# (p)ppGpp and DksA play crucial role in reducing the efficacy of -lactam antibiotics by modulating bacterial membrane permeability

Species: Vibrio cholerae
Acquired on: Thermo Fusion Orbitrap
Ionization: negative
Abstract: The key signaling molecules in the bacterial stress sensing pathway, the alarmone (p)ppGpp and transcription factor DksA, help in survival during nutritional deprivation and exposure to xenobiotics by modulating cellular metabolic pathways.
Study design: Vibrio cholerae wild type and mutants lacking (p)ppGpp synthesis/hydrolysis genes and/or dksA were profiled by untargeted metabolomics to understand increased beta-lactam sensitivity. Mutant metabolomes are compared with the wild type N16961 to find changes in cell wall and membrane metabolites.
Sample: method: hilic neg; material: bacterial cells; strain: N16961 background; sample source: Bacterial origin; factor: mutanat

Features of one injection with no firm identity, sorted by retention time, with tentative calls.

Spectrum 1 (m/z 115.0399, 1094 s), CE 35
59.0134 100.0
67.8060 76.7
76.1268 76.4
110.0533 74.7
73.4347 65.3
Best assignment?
The ion is C5H7O3-. A better scan would help confirm this. Much of the strong signal is not assigned to this ion. The spectrum may be mixed.

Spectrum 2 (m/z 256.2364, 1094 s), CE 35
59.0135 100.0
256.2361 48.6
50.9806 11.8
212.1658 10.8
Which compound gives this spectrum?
The ion is C16H31O2-. What was isolated is the M+1 isotope of that ion.

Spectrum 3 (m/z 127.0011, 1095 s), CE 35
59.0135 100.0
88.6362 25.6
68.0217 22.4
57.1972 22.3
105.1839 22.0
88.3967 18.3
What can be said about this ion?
The ion is C3H4NaO4-. This ion alone may not settle the call. Much of the strong signal is not assigned to this ion.

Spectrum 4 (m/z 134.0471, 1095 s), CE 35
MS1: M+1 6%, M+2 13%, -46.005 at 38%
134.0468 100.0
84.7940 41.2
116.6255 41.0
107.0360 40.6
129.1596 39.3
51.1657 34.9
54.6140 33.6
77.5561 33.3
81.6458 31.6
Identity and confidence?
The ion is C5H4N5-. A better scan would help confirm this. Much of the strong signal is not assigned to this ion.

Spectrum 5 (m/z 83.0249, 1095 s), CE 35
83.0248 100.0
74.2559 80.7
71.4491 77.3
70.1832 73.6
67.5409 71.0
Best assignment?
Ion formula probably C3H3N2O-. A better scan would help confirm this. Much of the strong signal is not assigned to this ion.

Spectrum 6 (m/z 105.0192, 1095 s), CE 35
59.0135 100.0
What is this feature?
The ion is C3H5O4-. A better scan would help confirm this.
Fragment ions: 59.0135 = C2H3O2- (CH2O2 lost)

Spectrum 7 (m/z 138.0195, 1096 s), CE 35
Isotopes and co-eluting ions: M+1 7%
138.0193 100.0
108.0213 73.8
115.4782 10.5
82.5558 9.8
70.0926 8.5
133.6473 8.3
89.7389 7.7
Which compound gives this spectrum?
The ion is C6H4NO3-. A better scan would help confirm this.

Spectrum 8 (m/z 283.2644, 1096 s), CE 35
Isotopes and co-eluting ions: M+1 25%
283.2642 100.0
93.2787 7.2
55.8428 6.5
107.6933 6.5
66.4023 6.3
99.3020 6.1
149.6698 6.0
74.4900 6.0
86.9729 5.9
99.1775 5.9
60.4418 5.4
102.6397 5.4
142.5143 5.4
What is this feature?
Ion formula probably C18H35O2-. A better scan would help confirm this.
